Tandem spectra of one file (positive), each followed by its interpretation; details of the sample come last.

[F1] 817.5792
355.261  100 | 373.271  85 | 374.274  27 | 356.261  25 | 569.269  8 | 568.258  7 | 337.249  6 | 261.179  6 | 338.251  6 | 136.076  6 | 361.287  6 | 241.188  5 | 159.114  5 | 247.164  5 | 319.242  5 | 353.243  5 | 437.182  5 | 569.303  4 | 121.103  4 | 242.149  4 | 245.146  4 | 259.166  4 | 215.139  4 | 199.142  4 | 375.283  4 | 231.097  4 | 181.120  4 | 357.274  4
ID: Tentative composition C48H81O10+. Confidence 0.72. RT 388 s.
Structure candidates for C24H40O5 [2M+H]+, most likely first: cholic acid, CC(CCC(=O)O)C1CCC2C3C(O)CC4CC(O)CCC4(C)C3CC(O)C12C: 0.30 | none of these: 0.70
Peaks: 437.182 C22H29O9+ | 373.271 C24H37O3+ | 361.287 C27H37+ | 355.261 C24H35O2+ | 337.249 C24H33O+ | 319.242 C24H31+

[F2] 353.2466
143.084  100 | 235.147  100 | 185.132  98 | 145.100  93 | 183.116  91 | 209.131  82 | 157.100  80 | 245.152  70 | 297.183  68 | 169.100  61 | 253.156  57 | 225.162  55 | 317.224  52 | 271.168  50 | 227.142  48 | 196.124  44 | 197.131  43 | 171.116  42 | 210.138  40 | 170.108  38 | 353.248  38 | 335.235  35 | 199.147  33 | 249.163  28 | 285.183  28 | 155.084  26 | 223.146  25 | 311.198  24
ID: The ion is C24H33O2+. This scan alone may not settle the call. Confidence 0.96. RT 392 s.
Peaks: 353.248 C24H33O2+ precursor | 335.235 C24H31O+ | 317.224 C24H29+ | 311.198 C21H27O2+ | 297.183 C20H25O2+ | 285.183 C19H25O2+ | 271.168 C18H23O2+ | 253.156 C18H21O+ | 249.163 C19H21+ | 245.152 C16H21O2+ | 235.147 C18H19+ | 227.142 C16H19O+ | 225.162 C17H21+ | 223.146 C17H19+ | 209.131 C16H17+ | 199.147 C15H19+ | 197.131 C15H17+ | 185.132 C14H17+ | 183.116 C14H15+ | 171.116 C13H15+ | 169.100 C13H13+ | 157.100 C12H13+ | 155.084 C12H11+ | 145.100 C11H13+ | 143.084 C11H11+

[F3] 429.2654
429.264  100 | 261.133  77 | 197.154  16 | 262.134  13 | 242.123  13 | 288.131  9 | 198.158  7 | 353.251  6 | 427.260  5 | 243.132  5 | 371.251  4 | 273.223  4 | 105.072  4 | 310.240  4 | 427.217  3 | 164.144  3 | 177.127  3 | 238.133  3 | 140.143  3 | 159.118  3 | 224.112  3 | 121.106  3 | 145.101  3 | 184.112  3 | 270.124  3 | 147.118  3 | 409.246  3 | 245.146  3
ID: Tentative composition C24H38NaO5+. This scan alone may not settle the call. RT 397 s.

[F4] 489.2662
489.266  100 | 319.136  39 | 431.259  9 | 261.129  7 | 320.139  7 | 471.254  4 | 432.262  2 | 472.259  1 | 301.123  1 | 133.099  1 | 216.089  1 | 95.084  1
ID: Likely formula C22H42O10 ([M+Na]+, ion C22H42NaO10+). Confidence 0.76. RT 408 s.
Peaks: 489.266 C22H42NaO10+ precursor | 471.254 C22H40NaO9+

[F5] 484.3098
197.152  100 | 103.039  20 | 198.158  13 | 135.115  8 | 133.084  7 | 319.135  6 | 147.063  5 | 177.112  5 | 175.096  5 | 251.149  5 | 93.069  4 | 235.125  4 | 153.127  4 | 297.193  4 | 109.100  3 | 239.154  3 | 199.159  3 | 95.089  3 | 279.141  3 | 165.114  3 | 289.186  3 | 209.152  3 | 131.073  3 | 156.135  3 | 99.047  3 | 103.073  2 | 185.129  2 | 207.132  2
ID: Likely formula C22H42O10 ([M+NH4]+, ion C22H46NO10+). Confidence 0.81. RT 410 s.
Peaks: 251.149 C11H23O6+ | 197.152 C12H21O2+ | 177.112 C8H17O4+ | 175.096 C8H15O4+ | 135.115 C10H15+ | 133.084 C6H13O3+ | 103.039 C4H7O3+ | 93.069 C7H9+

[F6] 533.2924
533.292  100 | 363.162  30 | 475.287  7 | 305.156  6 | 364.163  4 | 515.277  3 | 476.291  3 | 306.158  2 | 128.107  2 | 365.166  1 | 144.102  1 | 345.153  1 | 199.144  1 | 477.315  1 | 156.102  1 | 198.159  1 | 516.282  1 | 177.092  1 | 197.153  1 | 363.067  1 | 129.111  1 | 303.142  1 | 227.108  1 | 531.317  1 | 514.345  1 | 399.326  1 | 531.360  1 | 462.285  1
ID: Likely formula C24H46O11 ([M+Na]+, ion C24H46NaO11+). Confidence 0.83. RT 412 s.
Peaks: 533.292 C24H46NaO11+ precursor | 515.277 C24H44NaO10+

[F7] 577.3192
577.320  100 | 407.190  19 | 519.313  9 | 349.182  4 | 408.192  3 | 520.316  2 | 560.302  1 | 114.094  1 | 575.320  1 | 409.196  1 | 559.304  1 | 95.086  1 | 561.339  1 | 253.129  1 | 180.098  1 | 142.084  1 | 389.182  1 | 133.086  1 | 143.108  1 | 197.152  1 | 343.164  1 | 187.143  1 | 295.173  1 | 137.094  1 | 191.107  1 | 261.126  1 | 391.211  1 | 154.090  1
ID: Tentative composition C33H46NaO7+. This ion alone may not settle the call. Confidence 0.66. RT 415 s.
Peaks: 577.320 C33H46NaO7+ precursor | 559.304 C33H44NaO6+ | 407.190 C25H27O5+ | 349.182 C23H25O3+ | 343.164 C22H24NaO2+ | 253.129 C10H21O7+ | 143.108 C8H15O2+ | 95.086 C7H11+

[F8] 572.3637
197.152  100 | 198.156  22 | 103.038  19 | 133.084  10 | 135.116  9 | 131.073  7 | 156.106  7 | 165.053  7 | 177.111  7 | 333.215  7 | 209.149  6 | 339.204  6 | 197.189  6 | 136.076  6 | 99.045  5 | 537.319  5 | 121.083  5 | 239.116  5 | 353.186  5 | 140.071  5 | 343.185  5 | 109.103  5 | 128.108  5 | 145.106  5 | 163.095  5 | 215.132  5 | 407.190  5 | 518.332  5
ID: Tentative composition C33H50NO7+. This scan alone may not settle the call. Confidence 0.55. RT 417 s.
Peaks: 537.319 C33H45O6+ | 518.332 C33H44NO4+ | 197.189 C13H25O+ | 197.152 C12H21O2+ | 165.053 C9H9O3+ | 163.095 C7H15O4+ | 140.071 C7H10NO2+ | 136.076 C8H10NO+ | 135.116 C10H15+ | 128.108 C7H14NO+ | 109.103 C8H13+ | 103.038 C4H7O3+ | 99.045 C5H7O2+

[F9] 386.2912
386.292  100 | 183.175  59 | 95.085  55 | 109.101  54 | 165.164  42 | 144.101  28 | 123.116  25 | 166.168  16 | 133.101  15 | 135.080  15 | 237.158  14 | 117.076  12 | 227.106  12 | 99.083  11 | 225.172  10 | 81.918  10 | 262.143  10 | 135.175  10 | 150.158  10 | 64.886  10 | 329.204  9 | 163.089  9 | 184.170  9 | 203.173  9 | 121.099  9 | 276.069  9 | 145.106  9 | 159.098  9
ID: Tentative composition C21H40NO5+. This scan alone may not settle the call. Confidence 0.84. RT 437 s.
Peaks: 386.292 C21H40NO5+ precursor | 184.170 C11H22NO+ | 183.175 C12H23O+ | 165.164 C12H21+ | 144.101 C7H14NO2+ | 135.080 C9H11O+ | 133.101 C10H13+ | 123.116 C9H15+ | 109.101 C8H13+ | 95.085 C7H11+

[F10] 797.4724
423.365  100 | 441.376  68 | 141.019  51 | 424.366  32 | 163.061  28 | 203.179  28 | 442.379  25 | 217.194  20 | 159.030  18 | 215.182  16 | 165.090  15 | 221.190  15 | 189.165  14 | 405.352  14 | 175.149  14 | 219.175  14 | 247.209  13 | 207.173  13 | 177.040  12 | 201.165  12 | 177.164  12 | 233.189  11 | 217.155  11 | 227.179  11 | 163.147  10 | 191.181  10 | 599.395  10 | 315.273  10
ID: [M+H]+ of C42H68O14; a weak lead is Soyasaponin III, CC1(C)CC(O)C2(C)CCC3(C)C(=CCC4C5(C)CCC(OC6OC(C(=O)O)C(O)C(O)C6OC6OC(CO)C(O)C(O)C6O)C(C)(CO)C5CCC43C)C2C1 or something close to it. Confidence 0.67. RT 443 s.
Structure candidates for C42H68O14 [M+H]+, most likely first: Soyasaponin III, CC1(C)CC(O)C2(C)CCC3(C)C(=CCC4C5(C)CCC(OC6OC(C(=O)O)C(O)C(O)C6OC6OC(CO)C(O)C(O)C6O)C(C)(CO)C5CCC43C)C2C1: 0.67 | CC1(C)CC2C3=CCC4C5(C)CCC(OC6OC(C(=O)O)C(O)C(O)C6OC6OC(CO)C(O)C(O)C6O)C(C)(CO)C5CCC4(C)C3(C)CCC2(C)CC1O: 0.07 | none of these: 0.26
Peaks: 441.376 C30H49O2+ | 423.365 C30H47O+ | 405.352 C30H45+ | 233.189 C16H25O+ | 227.179 C17H23+ | 221.190 C15H25O+ | 219.175 C15H23O+ | 217.194 C16H25+ | 207.173 C14H23O+ | 203.179 C15H23+ | 201.165 C15H21+ | 191.181 C14H23+ | 189.165 C14H21+ | 177.164 C13H21+ | 177.040 C6H9O6+ | 175.149 C13H19+ | 165.090 C10H13O2+ | 163.147 C12H19+ | 163.061 C6H11O5+ | 159.030 C6H7O5+ | 141.019 C6H5O4+

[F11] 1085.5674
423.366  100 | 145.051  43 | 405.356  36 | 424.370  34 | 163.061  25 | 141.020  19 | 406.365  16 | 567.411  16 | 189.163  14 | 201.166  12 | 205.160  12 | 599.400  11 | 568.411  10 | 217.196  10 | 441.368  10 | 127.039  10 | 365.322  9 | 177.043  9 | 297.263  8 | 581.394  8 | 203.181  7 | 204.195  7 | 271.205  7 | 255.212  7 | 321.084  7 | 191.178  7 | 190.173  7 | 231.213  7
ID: [M+H]+ of C54H84O22; a weak lead is CC1=C(O)C(=O)CC(OC2CC(C)(C)CC3C4=CCC5C6(C)CCC(OC7OC(C(=O)O)C(O)C(O)C7OC7OC(CO)C(O)C(O)C7OC7OC(CO)C(O)C(O)C7O)C(C)(CO)C6CCC5(C)C4(C)CCC23C)O1 or something close to it. This scan alone may not settle the call. Confidence 0.64. RT 458 s.
Structure candidates for C54H84O22 [M+H]+, most likely first: CC1=C(O)C(=O)CC(OC2CC(C)(C)CC3C4=CCC5C6(C)CCC(OC7OC(C(=O)O)C(O)C(O)C7OC7OC(CO)C(O)C(O)C7OC7OC(CO)C(O)C(O)C7O)C(C)(CO)C6CCC5(C)C4(C)CCC23C)O1: 0.64 | CC1=C(O)C(=O)CC(OC23CCC(C)(C)CC2C2=CCC4C5(C)CCC(OC6OC(C(=O)O)C(O)C(O)C6OC6OC(CO)C(O)C(O)C6OC6OC(CO)C(O)C(O)C6O)C(C)(CO)C5CCC4(C)C2(C)CC3C)O1: 0.07 | none of these: 0.29
Peaks: 441.368 C30H49O2+ | 423.366 C30H47O+ | 405.356 C23H49O5+ | 365.322 C27H41+ | 321.084 C12H17O10+ | 271.205 C19H27O+ | 255.212 C19H27+ | 231.213 C17H27+ | 217.196 C16H25+ | 205.160 C14H21O+ | 203.181 C15H23+ | 191.178 C14H23+ | 189.163 C14H21+ | 163.061 C6H11O5+ | 145.051 C6H9O4+ | 141.020 C6H5O4+ | 127.039 C6H7O3+

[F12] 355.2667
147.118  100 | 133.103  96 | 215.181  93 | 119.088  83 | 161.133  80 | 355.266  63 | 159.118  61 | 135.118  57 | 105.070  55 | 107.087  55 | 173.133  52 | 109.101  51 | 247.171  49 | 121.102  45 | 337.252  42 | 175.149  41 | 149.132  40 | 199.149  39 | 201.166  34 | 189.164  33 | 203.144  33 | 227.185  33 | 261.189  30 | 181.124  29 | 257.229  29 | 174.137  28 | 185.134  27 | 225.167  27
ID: Tentative composition C24H35O2+. Likely class: Steroids and steroid derivatives. Possibly formed in the source. Confidence 0.89. RT 464 s.
Peaks: 355.266 C24H35O2+ precursor | 337.252 C24H33O+ | 257.229 C19H29+ | 247.171 C16H23O2+ | 215.181 C16H23+ | 203.144 C14H19O+ | 201.166 C15H21+ | 199.149 C15H19+ | 189.164 C14H21+ | 185.134 C14H17+ | 181.124 C11H17O2+ | 175.149 C13H19+ | 173.133 C13H17+ | 161.133 C12H17+ | 159.118 C12H15+ | 149.132 C11H17+ | 147.118 C11H15+ | 135.118 C10H15+ | 121.102 C9H13+ | 109.101 C8H13+ | 107.087 C8H11+ | 105.070 C8H9+

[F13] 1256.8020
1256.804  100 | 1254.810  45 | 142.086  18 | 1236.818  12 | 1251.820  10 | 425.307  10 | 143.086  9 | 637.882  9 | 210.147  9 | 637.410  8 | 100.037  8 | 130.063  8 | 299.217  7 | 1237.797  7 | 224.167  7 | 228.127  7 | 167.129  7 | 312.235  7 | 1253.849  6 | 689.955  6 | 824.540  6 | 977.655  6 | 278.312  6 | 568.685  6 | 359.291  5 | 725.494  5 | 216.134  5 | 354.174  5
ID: Tentative composition C62H111KN11O13+. Confidence 0.58. RT 474 s.
Peaks: 1256.804 C62H111KN11O13+ precursor | 167.129 C8H15N4+ | 143.086 C11H11+ | 142.086 C7H12NO2+

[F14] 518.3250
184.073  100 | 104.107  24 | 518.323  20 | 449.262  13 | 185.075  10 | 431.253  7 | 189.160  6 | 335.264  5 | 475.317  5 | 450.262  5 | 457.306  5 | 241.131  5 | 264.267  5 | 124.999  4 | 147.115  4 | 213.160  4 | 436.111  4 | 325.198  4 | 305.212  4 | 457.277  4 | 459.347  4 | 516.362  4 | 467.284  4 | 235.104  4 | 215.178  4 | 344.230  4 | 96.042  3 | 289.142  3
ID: Probably LPC 18:3, C26H48NO7P, as [M+H]+. Confidence 0.78. RT 501 s.
Peaks: 518.323 C26H49NO7P+ precursor | 475.317 C25H48O6P+ | 457.306 C25H46O5P+ | 450.262 C21H41NO7P+ | 449.262 C22H42O7P+ | 431.253 C22H40O6P+ | 305.212 C19H29O3+ | 264.267 C18H34N+ | 184.073 C5H15NO4P+ | 147.115 C11H15+ | 124.999 C2H6O4P+ | 104.107 C5H14NO+

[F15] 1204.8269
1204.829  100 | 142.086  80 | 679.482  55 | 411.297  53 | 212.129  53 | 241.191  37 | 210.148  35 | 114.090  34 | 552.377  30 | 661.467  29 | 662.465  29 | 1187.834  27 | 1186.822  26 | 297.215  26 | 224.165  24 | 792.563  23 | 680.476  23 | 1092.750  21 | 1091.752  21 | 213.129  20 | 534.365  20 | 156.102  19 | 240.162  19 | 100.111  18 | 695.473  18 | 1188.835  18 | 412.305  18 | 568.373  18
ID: [M+H]+ of C61H109N11O13; a weak lead is CC=CCC(C)C(O)C1C(=O)NC(CC)C(=O)N(C)CC(=O)N(C)C(C(C)CC)C(=O)NC(C(C)C)C(=O)N(C)C(CC(C)C)C(=O)NC(C)C(=O)NC(C)C(=O)NC(CC(C)(C)O)C(=O)N(C)C(CC(C)C)C(=O)N(C)C(C(C)C)C(=O)N1C or something close to it. Confidence 0.50. RT 509 s.
Structure candidates for C61H109N11O13 [M+H]+, most likely first: CC=CCC(C)C(O)C1C(=O)NC(CC)C(=O)N(C)CC(=O)N(C)C(C(C)CC)C(=O)NC(C(C)C)C(=O)N(C)C(CC(C)C)C(=O)NC(C)C(=O)NC(C)C(=O)NC(CC(C)(C)O)C(=O)N(C)C(CC(C)C)C(=O)N(C)C(C(C)C)C(=O)N1C: 0.05 | CC=CCC(C)C(O)C1C(=O)NC(CC)C(=O)N(C)C(OC)C(=O)N(C)C(CC(C)C)C(=O)NC(C(C)C)C(=O)N(C)C(CC(C)C)C(=O)NC(C)C(=O)NC(=O)N(C)C(CC(C)C)C(=O)N(C)C(CC(C)C)C(=O)N(C)C(C(C)C)C(=O)N1C: 0.04 | CC=CCC(C)C(O)C1C(=O)NC(CC)C(=O)N(C)CC(=O)N(C)C(CC(C)C)C(=O)NC(C(C)O)C(=O)N(C)C(CC(C)C)C(=O)NC(C)C(=O)NC(C)C(=O)N(C)C(CC(C)C)C(=O)N(C)C(CC(C)C)C(=O)N(C)C(C(C)C)C(=O)N1C: 0.04 | none of these: 0.87
Peaks: 1204.829 C61H110N11O13+ precursor | 1186.822 C61H108N11O12+ | 241.191 C13H25N2O2+ | 224.165 C13H22NO2+ | 212.129 C11H18NO3+ | 156.102 C8H14NO2+ | 142.086 C7H12NO2+ | 114.090 C6H12NO+ | 100.111 C6H14N+

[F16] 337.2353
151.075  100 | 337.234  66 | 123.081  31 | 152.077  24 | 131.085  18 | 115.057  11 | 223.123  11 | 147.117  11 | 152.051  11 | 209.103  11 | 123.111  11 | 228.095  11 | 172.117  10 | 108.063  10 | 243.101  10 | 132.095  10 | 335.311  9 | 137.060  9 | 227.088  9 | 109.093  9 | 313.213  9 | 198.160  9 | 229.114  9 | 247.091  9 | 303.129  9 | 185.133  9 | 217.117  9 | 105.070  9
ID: Tentative composition C18H34NaO4+. This ion alone may not settle the call. Confidence 0.86. RT 513 s.
Peaks: 337.234 C18H34NaO4+ precursor | 185.133 C14H17+ | 151.075 C9H11O2+ | 147.117 C11H15+ | 137.060 C8H9O2+ | 131.085 C10H11+ | 123.081 C8H11O+ | 105.070 C8H9+

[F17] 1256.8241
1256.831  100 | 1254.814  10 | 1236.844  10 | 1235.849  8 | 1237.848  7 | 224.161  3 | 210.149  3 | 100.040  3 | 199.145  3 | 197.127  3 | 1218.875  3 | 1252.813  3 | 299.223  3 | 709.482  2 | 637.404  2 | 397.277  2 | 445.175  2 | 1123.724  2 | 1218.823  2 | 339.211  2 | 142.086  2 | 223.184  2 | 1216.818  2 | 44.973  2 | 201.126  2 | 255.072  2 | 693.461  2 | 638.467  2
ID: Tentative composition C62H111N11NaO14+. This ion alone may not settle the call. RT 514 s.

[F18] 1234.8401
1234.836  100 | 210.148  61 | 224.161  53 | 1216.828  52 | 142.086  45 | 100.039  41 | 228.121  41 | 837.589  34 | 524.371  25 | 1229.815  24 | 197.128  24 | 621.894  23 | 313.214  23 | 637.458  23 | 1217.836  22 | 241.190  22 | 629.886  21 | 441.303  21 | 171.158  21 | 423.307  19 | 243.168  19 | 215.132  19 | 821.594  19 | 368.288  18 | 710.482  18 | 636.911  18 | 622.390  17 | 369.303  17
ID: Tentative composition C62H112N11O14+. Confidence 0.59. RT 516 s.
Structure candidates for C62H111N11O14 [M+H]+, most likely first: CC=CCC(C)C(O)C1C(=O)NC(C(C)O)C(=O)N(C)CC(=O)N(C)C(CC(C)C)C(=O)NC(CC(C)C)C(=O)N(C)C(CC(C)C)C(=O)NC(C)C(=O)NC(C)C(=O)N(C)C(CC(C)CO)C(=O)NC(CC(C)C)C(=O)N(C)C(C(C)C)C(=O)N1C: 0.06 | CC=CCC(C)C(O)C1C(=O)NC(C(C)O)C(=O)N(C)CC(=O)N(C)C(CC(C)C)C(=O)NC(C(C)C)C(=O)N(C)C(CC(C)C)C(=O)NC(C)C(=O)NC(C)C(=O)N(C)C(CC(C)CO)C(=O)N(C)C(CC(C)C)C(=O)N(C)C(C(C)C)C(=O)N1C: 0.06 | cyclosporin A metabolite M26, CCC1NC(=O)C(C2OC(CCO)CC2C)N(C)C(=O)C(C(C)C)N(C)C(=O)C(CC(C)C)N(C)C(=O)C(CC(C)(C)O)N(C)C(=O)C(C)NC(=O)C(C)NC(=O)C(CC(C)C)N(C)C(=O)C(C(C)C)NC(=O)C(CC(C)C)N(C)C(=O)CN(C)C1=O: 0.05 | CC=CCC(C)C(O)C1C(=O)NC(C(C)O)C(=O)N(C)C(C)C(=O)N(C)C(C(C)OC)C(=O)NC(CC(C)C)C(=O)N(C)C(CC(C)C)C(=O)NC(C)C(=O)NC(C)C(=O)N(C)C(CC(C)C)C(=O)NC(CC(C)C)C(=O)N(C)C(C(C)C)C(=O)N1C: 0.05 | CC=CCC(C)C(O)C1C(=O)NC(CC)C(=O)N(C)CC(=O)N(C)C(CC(C)CO)C(=O)NC(C(C)C)C(=O)N(C)C(CC(C)CO)C(=O)NC(C)C(=O)NC(C)C(=O)N(C)C(CC(C)C)C(=O)N(C)C(CC(C)C)C(=O)N(C)C(C(C)C)C(=O)N1C: 0.04 | none of these: 0.74
Peaks: 1234.836 C62H112N11O14+ precursor | 1216.828 C62H110N11O13+ | 142.086 C7H12NO2+ | 100.039 C4H6NO2+

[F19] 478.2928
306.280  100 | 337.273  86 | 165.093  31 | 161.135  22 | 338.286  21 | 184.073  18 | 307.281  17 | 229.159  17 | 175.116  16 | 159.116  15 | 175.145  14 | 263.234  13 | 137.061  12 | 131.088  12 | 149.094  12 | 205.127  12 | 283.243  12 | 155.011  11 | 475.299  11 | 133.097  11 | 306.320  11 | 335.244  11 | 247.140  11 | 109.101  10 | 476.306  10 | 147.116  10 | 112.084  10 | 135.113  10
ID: Tentative composition C23H45NO7P+. Likely class: Glycerophospholipids. Confidence 0.83. RT 525 s.
Peaks: 337.273 C21H37O3+ | 306.280 C20H36NO+ | 283.243 C21H31+ | 263.234 C18H31O+ | 229.159 C16H21O+ | 184.073 C5H15NO4P+ | 159.116 C12H15+ | 155.011 C3H8O5P+ | 147.116 C11H15+ | 137.061 C8H9O2+ | 109.101 C8H13+

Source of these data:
Organisms in the study include: Homo sapiens, Rattus norvegicus
Mass spectrometer: maXis
Preparation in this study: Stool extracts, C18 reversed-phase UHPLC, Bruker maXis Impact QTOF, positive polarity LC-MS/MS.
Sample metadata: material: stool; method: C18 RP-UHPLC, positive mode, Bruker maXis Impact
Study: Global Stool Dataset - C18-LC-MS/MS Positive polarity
Keywords: Stool
Repository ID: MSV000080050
